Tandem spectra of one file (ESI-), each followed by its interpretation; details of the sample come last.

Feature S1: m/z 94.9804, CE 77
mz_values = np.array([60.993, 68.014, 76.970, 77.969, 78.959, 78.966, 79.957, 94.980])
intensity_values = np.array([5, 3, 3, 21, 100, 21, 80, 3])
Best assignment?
Likely inorganic or metal-containing ion. (p = 0.80). RT = 1520 s

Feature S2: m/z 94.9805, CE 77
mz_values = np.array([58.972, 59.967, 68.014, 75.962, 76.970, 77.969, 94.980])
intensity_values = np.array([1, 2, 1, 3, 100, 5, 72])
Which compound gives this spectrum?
Likely inorganic or metal-containing ion. A better scan would help confirm this. (p = 0.78). RT = 1530 s

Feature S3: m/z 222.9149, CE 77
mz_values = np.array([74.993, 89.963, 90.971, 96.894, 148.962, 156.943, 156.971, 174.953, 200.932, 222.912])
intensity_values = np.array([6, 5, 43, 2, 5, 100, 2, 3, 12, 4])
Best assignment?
Likely inorganic or metal-containing ion. (p = 0.80). RT = 1534 s

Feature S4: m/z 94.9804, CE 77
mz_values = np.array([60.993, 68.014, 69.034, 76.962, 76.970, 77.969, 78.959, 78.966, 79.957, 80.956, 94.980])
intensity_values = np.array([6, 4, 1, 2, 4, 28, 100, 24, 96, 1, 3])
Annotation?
Likely inorganic or metal-containing ion. (p = 0.80). RT = 1536 s

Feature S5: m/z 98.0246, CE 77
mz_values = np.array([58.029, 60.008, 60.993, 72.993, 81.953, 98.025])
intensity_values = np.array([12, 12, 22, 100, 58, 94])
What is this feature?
Low-mass fragments fit 58.029 C2H4NO-. No confident formula. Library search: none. RT = 1539 s

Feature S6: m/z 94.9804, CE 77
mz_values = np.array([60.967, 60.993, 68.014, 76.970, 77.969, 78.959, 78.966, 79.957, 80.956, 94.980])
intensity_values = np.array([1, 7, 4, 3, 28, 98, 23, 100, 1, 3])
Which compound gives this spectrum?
Likely inorganic or metal-containing ion. (p = 0.80). RT = 1541 s

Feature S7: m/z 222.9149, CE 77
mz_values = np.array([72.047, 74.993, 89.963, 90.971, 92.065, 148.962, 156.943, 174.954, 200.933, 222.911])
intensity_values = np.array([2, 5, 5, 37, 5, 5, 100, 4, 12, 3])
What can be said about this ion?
Likely inorganic or metal-containing ion. (p = 0.80). RT = 1548 s

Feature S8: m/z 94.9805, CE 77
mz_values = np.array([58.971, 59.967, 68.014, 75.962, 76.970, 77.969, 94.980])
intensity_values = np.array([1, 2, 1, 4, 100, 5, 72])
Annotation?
Likely inorganic or metal-containing ion. A better scan would help confirm this. (p = 0.78). RT = 1552 s

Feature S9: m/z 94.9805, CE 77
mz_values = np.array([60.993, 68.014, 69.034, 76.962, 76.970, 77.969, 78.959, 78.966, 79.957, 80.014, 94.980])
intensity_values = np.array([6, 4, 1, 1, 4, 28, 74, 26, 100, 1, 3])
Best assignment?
Likely inorganic or metal-containing ion. (p = 0.80). RT = 1558 s

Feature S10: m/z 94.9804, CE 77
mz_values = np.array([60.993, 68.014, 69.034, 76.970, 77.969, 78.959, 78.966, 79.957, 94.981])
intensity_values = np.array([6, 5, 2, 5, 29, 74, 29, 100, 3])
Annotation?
Likely inorganic or metal-containing ion. (p = 0.80). RT = 1563 s

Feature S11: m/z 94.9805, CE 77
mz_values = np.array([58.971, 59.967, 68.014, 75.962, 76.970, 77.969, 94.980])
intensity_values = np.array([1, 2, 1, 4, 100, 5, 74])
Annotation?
Likely inorganic or metal-containing ion. A better scan would help confirm this. (p = 0.78). RT = 1574 s

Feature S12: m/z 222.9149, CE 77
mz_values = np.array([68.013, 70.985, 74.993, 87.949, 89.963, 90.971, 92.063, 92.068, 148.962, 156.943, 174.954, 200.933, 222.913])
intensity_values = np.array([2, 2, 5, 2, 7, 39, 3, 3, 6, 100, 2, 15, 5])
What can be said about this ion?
Likely inorganic or metal-containing ion. (p = 0.80). RT = 1575 s

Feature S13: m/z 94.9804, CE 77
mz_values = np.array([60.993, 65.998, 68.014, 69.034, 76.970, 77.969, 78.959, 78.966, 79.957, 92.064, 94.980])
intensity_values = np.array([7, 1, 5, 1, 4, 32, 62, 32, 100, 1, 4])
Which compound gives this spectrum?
Likely inorganic or metal-containing ion. (p = 0.80). RT = 1579 s

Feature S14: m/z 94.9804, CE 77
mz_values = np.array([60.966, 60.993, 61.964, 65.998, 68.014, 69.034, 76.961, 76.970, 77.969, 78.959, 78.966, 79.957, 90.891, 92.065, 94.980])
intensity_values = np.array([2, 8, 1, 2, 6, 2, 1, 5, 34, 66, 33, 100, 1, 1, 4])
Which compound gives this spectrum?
Likely inorganic or metal-containing ion. (p = 0.80). RT = 1585 s

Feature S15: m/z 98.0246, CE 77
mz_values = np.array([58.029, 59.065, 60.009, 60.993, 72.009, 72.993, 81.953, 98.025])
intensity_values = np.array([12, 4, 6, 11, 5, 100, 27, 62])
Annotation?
Low-mass fragments fit 72.009 C2H2NO2-, 58.029 C2H4NO-. No confident formula. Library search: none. RT = 1585 s

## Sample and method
Study organism: Mus musculus
Instrument: Thermo Q Exactive Orbitrap
Sample metadata: chromatography: HILIC; Merck SeQuant ZIC-pHILIC (150 x 2.1mm,5um); material: Feces
Dataset: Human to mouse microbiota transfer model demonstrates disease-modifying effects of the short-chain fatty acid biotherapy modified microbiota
